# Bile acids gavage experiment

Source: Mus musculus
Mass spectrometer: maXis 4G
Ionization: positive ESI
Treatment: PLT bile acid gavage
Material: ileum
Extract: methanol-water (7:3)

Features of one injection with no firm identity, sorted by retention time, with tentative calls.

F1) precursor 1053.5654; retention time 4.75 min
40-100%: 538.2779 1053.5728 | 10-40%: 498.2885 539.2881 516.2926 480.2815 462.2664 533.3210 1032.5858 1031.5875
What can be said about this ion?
Ion formula probably C52H90N2NaO14S2+. Much of the strong signal is not assigned to this ion.

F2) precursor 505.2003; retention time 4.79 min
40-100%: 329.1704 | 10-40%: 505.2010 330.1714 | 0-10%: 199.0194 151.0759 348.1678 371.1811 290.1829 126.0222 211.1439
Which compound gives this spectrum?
The ion is C24H34NaO10+. A better scan would help confirm this.

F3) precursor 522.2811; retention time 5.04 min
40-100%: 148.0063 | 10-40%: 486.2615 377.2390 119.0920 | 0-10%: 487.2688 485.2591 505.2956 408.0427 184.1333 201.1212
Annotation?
Ion C26H45NNaO6S+, likely [M+Na]+ of C26H45NO6S; structure open. Likely class: Steroids and steroid derivatives. (p = 0.76).
Candidates for C26H45NO6S [M+Na]+, with the chance of each: 0.24 Taurodeoxycholic acid, CC(CCC(=O)NCCS(=O)(=O)O)C1CCC2C3CCC4CC(O)CCC4(C)C3CC(O)C12C; 0.05 CC(CCC(=O)NCCS(=O)(=O)O)C1CCC2C1C(C)CC1C2C(O)CC2CC(O)CCC21C; 0.71 something else
Peaks: 148.0063 = C4H6NO3S+; 184.1333 = C10H18NO2+

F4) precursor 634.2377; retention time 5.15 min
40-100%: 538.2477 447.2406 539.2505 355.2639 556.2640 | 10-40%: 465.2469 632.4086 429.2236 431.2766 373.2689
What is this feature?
Unassigned.

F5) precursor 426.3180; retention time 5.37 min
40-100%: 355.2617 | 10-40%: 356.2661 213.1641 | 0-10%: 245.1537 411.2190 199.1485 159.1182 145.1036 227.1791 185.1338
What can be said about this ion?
The ion is C24H44NO5+. A better scan would help confirm this.

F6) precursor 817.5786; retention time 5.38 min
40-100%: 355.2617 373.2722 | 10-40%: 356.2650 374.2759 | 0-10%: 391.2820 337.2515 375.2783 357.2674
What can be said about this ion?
The ion is C48H81O10+. A better scan would help confirm this.

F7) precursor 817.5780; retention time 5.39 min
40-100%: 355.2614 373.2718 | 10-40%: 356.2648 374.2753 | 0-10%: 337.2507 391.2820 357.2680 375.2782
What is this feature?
The ion is C48H81O10+. A better scan would help confirm this.

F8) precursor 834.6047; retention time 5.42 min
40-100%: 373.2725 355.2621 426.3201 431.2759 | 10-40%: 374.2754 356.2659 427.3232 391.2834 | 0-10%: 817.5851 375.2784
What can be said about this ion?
Ion formula probably C48H84NO10+. This ion alone may not settle the call.

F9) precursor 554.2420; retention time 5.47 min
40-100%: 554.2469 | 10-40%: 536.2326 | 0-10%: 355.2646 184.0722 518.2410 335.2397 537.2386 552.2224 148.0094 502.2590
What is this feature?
Not annotated.

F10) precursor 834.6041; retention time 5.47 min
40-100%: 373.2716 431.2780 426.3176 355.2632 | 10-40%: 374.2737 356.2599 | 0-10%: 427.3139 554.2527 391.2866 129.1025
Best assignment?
Ion formula probably C48H84NO10+. This ion alone may not settle the call.

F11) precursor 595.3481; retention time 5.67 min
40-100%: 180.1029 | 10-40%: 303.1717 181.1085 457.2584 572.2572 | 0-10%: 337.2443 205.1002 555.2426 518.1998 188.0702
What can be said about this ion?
Ion formula probably C38H47N2O4+. (p = 0.52).
Peaks: 180.1029 = C10H14NO2+; 303.1717 = C17H23N2O3+

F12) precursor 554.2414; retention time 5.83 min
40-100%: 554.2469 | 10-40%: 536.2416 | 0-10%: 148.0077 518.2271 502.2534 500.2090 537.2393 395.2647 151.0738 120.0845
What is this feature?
Neutral losses: 2 H2O to 518.2271.

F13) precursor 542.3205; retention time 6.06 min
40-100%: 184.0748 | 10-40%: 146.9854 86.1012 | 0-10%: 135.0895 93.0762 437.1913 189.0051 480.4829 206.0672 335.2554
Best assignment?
Tentatively the lipid LPC 20:5 (C28H48NO7P, [M+H]+). (p = 0.59).
Peaks: 146.9854 = C4H4O4P+; 184.0748 = C5H15NO4P+

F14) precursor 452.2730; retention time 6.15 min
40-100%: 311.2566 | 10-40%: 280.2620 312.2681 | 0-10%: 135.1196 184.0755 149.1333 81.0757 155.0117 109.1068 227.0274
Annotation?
Ion formula probably C21H43NO7P+.

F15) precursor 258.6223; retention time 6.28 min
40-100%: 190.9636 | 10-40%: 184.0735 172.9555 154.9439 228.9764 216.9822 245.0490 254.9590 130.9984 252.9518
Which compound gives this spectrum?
Reads as inorganic or metal-containing ion. (p = 0.65)

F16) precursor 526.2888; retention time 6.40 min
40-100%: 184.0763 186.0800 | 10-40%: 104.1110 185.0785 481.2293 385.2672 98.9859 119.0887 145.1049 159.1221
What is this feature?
The ion is C27H45NO7P+. A better scan would help confirm this.

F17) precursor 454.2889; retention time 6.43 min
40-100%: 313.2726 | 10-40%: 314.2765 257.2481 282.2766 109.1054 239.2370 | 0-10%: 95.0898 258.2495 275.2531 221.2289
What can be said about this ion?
The ion is C21H45NO7P+. A better scan would help confirm this.

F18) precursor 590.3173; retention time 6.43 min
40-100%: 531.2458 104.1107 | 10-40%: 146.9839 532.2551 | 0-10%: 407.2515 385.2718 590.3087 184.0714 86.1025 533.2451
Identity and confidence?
Ion formula probably C30H50NNaO7P+. A better scan would help confirm this.

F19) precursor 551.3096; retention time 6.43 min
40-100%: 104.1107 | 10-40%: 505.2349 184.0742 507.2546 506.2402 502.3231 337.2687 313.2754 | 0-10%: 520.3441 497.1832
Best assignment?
Ion formula probably C30H48O7P+. This ion alone may not settle the call. Much of the strong signal is not assigned to this ion.

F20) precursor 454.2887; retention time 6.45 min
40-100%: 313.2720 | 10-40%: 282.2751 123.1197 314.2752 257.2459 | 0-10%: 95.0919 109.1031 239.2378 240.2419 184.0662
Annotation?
The ion is C21H45NO7P+.

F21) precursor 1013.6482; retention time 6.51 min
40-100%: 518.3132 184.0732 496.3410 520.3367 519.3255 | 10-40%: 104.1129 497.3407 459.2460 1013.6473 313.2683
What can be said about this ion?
Ion formula probably C48H100N2NaO14P2+. This ion alone may not settle the call. (p = 0.77)

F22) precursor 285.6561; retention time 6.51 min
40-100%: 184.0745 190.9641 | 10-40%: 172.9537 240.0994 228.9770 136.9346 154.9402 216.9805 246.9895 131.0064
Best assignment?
Reads as inorganic or metal-containing ion. (p = 0.80)

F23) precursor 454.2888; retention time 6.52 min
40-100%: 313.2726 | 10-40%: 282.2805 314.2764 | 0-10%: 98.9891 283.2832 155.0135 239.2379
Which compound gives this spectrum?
The ion is C21H45NO7P+. A better scan would help confirm this.

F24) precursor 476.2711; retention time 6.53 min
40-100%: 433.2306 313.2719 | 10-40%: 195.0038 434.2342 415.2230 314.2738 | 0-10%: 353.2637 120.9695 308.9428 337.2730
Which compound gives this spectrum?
Ion formula probably C21H44NNaO7P+. A better scan would help confirm this.

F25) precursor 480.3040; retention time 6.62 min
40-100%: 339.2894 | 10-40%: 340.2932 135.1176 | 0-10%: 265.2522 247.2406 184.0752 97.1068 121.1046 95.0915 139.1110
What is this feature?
The ion is C23H47NO7P+. A better scan would help confirm this.

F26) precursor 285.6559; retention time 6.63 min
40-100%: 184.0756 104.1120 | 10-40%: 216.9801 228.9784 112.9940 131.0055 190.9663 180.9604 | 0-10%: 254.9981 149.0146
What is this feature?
Reads as inorganic or metal-containing ion. A better scan would help confirm this. (p = 0.76)

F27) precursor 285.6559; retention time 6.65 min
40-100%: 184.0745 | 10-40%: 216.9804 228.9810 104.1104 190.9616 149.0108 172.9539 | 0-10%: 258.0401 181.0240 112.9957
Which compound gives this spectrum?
Reads as inorganic or metal-containing ion. A better scan would help confirm this. (p = 0.78)

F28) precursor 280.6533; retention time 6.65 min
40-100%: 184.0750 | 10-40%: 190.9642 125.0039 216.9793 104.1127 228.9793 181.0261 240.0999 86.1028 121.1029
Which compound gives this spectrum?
Reads as inorganic or metal-containing ion. A better scan would help confirm this. (p = 0.78)

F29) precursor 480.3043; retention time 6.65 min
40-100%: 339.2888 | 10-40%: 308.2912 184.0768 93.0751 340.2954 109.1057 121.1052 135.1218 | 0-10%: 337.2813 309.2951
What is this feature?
The ion is C23H47NO7P+.

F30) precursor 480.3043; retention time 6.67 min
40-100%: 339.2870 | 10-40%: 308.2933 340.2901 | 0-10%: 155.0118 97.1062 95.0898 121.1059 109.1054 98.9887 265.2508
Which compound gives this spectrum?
The ion is C23H47NO7P+. A better scan would help confirm this.
